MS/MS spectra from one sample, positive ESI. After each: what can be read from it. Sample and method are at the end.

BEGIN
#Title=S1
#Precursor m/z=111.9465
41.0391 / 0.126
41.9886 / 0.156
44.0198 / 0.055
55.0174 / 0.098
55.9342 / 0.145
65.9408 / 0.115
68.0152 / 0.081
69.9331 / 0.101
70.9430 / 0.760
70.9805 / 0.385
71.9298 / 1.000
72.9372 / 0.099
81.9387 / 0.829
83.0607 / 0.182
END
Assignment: Likely inorganic or metal-containing ion.

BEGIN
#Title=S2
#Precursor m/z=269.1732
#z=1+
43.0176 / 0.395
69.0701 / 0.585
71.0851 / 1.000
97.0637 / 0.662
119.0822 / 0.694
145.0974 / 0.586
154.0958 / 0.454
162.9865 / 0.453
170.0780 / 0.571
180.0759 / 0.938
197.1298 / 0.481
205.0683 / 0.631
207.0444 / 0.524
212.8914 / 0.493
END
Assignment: Fragments with one fitting formula: 71.0851 C5H11+, 69.0701 C5H9+, 43.0176 C2H3O+.

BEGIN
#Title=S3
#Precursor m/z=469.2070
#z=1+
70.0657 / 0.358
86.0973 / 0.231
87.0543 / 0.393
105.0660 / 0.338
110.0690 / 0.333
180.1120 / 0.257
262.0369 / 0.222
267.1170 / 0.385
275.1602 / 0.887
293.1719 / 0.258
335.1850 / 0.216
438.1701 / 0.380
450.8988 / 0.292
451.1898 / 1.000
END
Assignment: Precursor loses C6H8O6 to 293.1719. Fragments with one fitting formula: 87.0543 C3H7N2O+, 86.0973 C5H12N+, 70.0657 C4H8N+.

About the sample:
Organism: Homo sapiens
Acquired on: 6545 Q-TOF LC/MS
Project: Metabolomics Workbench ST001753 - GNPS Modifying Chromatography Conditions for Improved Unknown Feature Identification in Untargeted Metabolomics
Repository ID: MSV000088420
